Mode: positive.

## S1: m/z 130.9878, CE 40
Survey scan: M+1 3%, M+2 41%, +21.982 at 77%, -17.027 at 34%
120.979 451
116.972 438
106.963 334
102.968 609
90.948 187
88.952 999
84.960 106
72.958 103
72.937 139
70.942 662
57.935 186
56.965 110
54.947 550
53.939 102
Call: Likely inorganic or metal-containing ion. Eluted at 12.9 min.

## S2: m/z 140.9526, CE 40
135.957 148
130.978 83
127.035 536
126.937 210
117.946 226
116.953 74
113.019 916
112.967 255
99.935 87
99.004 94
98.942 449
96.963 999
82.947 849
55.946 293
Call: Likely inorganic or metal-containing ion. This scan alone may not settle the call. Eluted at 12.9 min.

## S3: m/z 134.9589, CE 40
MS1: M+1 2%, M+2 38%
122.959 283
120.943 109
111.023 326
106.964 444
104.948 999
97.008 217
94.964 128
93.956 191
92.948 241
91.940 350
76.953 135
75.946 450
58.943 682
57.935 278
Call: Likely inorganic or metal-containing ion. Eluted at 12.9 min.

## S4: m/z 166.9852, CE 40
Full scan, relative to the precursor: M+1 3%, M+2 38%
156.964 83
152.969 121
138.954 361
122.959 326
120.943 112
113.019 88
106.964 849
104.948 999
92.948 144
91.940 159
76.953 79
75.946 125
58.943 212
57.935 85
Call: Likely inorganic or metal-containing ion. Eluted at 12.9 min.

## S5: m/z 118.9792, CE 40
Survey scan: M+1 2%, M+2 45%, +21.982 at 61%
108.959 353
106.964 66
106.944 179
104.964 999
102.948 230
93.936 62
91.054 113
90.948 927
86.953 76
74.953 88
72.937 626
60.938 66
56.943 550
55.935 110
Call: Likely inorganic or metal-containing ion. Eluted at 12.9 min.

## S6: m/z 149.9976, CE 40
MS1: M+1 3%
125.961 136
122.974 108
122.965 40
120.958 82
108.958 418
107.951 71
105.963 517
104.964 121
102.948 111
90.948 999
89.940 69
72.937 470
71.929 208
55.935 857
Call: Likely inorganic or metal-containing ion. Eluted at 12.9 min.

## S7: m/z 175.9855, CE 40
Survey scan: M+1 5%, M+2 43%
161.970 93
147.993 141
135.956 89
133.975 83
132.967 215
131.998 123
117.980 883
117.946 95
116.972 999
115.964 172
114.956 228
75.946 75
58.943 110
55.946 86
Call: Likely inorganic or metal-containing ion. Eluted at 12.9 min.

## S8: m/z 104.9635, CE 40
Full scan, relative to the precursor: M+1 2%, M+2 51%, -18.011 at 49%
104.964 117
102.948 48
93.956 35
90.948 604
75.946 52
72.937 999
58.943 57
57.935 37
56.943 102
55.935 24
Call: Likely inorganic or metal-containing ion. Eluted at 12.9 min.

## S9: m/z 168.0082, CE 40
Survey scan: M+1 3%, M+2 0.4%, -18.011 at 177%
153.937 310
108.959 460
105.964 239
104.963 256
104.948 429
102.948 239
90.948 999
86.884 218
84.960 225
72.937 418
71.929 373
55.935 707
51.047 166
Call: Likely inorganic or metal-containing ion. Eluted at 12.9 min.

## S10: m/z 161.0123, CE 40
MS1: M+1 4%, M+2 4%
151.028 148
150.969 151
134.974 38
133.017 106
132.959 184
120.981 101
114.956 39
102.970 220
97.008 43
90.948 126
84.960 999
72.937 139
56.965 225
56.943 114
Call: Reads as calcium adduct ion (CaC4H9O4+). Eluted at 12.9 min.

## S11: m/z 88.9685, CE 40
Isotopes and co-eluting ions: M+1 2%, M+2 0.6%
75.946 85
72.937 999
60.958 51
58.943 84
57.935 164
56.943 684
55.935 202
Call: Likely inorganic or metal-containing ion. Eluted at 12.9 min.

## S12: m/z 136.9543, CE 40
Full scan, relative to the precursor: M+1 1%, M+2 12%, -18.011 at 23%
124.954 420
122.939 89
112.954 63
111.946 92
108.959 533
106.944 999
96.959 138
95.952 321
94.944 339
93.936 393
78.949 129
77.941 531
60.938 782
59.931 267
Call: Likely inorganic or metal-containing ion. Eluted at 12.9 min.

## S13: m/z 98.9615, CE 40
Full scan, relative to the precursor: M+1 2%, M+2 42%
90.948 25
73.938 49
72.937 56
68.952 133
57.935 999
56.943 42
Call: Likely inorganic or metal-containing ion. Eluted at 12.9 min.

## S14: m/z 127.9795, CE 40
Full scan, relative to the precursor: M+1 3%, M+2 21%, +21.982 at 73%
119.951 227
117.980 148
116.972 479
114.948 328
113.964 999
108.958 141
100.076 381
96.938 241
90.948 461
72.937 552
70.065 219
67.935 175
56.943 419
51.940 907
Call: Likely inorganic or metal-containing ion. Eluted at 12.9 min.

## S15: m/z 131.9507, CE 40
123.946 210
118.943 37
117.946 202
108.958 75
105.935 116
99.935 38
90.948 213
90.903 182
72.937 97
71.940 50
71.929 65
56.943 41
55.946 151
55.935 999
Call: Likely inorganic or metal-containing ion. The spectrum may be mixed. Eluted at 12.9 min.

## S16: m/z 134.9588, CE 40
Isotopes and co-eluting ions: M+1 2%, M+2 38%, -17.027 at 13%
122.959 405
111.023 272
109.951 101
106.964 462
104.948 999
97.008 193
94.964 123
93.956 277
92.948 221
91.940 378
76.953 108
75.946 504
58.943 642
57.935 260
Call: Likely inorganic or metal-containing ion. Eluted at 13.0 min.

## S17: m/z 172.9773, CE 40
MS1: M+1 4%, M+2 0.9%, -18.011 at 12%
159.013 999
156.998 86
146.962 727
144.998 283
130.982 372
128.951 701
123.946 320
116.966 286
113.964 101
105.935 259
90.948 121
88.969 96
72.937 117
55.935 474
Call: Likely inorganic or metal-containing ion. Eluted at 13.0 min.

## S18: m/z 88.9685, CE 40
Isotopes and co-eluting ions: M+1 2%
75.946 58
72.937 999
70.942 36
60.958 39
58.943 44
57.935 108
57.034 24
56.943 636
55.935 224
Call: Likely inorganic or metal-containing ion. Eluted at 13.0 min.

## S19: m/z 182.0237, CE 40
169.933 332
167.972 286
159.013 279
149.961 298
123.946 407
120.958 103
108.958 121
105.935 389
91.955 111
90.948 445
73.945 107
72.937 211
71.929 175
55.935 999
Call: Likely inorganic or metal-containing ion. The spectrum may be mixed. Eluted at 13.0 min.

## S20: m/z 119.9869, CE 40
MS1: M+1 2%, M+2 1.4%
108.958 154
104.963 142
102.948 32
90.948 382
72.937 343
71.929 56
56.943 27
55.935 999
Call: Likely inorganic or metal-containing ion. Eluted at 13.0 min.

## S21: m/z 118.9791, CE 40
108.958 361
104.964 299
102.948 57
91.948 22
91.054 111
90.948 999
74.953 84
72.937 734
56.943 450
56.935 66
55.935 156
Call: Likely inorganic or metal-containing ion. The spectrum may be mixed. Eluted at 13.0 min.

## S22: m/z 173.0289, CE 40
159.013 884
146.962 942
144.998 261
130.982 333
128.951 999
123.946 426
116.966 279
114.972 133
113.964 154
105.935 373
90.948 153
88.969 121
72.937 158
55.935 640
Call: Likely inorganic or metal-containing ion. The spectrum may be mixed. Eluted at 13.0 min.

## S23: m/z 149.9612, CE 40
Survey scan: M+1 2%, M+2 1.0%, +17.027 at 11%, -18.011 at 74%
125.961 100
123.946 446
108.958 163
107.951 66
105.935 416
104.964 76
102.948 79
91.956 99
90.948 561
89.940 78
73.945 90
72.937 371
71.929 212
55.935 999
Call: Likely inorganic or metal-containing ion. Eluted at 13.0 min.

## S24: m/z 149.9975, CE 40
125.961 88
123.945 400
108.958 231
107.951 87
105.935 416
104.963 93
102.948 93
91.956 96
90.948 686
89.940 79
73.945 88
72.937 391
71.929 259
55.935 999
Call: Likely inorganic or metal-containing ion. The spectrum may be mixed. Eluted at 13.0 min.

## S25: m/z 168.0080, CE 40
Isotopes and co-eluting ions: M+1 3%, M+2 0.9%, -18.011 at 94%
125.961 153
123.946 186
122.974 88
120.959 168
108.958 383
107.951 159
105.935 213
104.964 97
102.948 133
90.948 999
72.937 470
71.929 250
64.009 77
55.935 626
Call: Likely inorganic or metal-containing ion. Eluted at 13.0 min.

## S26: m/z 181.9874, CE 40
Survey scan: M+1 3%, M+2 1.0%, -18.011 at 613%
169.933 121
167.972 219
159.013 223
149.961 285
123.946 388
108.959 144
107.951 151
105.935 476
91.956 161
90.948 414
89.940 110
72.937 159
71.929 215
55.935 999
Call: Likely inorganic or metal-containing ion. Eluted at 13.0 min.

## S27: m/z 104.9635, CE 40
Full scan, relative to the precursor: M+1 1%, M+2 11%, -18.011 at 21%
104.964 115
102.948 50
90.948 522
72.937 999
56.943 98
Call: Likely inorganic or metal-containing ion. Eluted at 13.0 min.

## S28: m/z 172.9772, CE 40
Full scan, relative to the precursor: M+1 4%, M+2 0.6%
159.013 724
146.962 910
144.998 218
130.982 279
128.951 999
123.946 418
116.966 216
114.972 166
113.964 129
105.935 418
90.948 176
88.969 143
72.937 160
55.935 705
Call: Likely inorganic or metal-containing ion. Eluted at 13.0 min.

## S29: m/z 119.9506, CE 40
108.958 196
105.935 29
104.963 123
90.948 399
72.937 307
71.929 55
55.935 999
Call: Likely inorganic or metal-containing ion. The spectrum may be mixed. Eluted at 13.0 min.

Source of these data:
Organism or sample type: Mus musculus
Instrument: Thermo Q Exactive HF hybrid Orbitrap
Sample metadata: treatment: cold exposure 4 C; genotype: wild type; method: positive mode, BEH C18; time: 2 days; material: brown adipose tissue
Study: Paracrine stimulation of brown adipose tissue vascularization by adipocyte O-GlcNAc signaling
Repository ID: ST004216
